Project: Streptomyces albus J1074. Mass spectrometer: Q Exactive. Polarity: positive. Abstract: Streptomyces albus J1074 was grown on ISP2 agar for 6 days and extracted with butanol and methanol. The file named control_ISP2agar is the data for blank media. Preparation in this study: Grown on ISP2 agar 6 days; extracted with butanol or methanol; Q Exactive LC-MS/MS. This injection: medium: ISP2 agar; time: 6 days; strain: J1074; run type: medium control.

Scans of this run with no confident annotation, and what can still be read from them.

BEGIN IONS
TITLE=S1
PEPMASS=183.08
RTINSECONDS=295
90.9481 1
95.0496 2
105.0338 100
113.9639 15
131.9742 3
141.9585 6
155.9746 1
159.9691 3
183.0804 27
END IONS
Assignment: Formula: undetermined. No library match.

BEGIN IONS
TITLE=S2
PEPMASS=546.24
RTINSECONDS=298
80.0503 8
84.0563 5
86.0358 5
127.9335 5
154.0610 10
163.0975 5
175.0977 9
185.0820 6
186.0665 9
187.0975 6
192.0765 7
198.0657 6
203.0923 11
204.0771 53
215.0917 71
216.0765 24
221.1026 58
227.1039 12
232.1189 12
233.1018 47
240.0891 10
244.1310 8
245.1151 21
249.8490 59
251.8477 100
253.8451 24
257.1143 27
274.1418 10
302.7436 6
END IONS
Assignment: Small ions: 154.0610 C6H8N3O2+, 80.0503 C5H6N+. Formula: undetermined. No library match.

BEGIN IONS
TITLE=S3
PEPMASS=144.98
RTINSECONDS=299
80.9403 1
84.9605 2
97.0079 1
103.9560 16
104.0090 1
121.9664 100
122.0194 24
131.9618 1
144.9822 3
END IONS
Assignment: Likely inorganic or metal-containing ion.

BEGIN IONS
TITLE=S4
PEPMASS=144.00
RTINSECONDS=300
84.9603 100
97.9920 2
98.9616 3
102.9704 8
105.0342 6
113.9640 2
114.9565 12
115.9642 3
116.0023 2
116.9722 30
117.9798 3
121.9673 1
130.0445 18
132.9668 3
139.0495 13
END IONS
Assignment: Likely inorganic or metal-containing ion.

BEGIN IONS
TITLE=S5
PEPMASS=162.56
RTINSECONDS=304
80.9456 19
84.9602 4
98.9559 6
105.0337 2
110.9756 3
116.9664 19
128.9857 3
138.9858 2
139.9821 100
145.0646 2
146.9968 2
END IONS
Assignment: Likely inorganic or metal-containing ion.

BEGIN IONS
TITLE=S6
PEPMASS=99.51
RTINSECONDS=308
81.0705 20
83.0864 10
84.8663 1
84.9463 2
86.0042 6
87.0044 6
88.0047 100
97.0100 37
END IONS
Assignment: Formula: undetermined. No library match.

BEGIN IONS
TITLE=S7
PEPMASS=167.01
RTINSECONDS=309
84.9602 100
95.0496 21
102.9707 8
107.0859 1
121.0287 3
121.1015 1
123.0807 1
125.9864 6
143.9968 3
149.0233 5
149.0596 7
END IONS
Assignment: Likely inorganic or metal-containing ion.

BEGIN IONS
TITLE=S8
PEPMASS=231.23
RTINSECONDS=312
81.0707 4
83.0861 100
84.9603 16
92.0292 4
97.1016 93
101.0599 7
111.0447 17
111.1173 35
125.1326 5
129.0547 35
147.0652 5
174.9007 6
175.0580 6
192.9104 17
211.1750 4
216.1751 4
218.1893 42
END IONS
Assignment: Formula: undetermined. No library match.

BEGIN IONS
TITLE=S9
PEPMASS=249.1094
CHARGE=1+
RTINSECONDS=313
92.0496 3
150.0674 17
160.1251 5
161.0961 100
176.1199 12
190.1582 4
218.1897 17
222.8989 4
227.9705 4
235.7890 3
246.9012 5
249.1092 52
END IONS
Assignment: Formula: undetermined. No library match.

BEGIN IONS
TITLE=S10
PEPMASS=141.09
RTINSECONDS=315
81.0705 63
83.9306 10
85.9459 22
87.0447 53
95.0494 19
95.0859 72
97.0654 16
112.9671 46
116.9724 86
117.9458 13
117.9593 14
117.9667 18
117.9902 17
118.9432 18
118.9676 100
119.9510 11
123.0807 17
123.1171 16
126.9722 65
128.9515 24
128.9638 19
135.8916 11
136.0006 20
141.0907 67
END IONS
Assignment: Small ions: 97.0654 C6H9O+, 95.0859 C7H11+, 95.0494 C6H7O+, 87.0447 C4H7O2+, 81.0705 C6H9+. Formula: undetermined. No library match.

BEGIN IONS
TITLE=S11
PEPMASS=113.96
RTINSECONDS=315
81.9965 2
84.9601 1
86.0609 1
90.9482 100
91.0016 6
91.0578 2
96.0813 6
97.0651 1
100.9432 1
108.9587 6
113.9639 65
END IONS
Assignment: Likely inorganic or metal-containing ion. A better scan would help confirm this.

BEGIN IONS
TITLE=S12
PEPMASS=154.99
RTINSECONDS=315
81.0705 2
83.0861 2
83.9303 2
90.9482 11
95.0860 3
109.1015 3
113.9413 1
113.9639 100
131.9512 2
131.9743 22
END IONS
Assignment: Reads as iron adduct ion (FeC4H7N2O+).

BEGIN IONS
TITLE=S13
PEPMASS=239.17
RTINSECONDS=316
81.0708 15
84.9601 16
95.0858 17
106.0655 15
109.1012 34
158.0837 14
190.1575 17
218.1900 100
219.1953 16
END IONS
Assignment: Formula: undetermined. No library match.

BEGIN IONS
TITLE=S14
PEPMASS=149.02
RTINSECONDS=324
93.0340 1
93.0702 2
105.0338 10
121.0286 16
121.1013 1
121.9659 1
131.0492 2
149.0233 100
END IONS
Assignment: Formula: undetermined. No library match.

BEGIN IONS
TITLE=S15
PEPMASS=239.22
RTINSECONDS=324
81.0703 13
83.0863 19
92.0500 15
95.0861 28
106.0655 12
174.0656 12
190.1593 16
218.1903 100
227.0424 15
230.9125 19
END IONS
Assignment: Formula: undetermined. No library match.

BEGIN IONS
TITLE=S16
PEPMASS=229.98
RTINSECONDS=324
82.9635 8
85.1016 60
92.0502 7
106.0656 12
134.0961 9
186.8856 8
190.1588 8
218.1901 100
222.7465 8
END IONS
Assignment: Formula: undetermined. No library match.
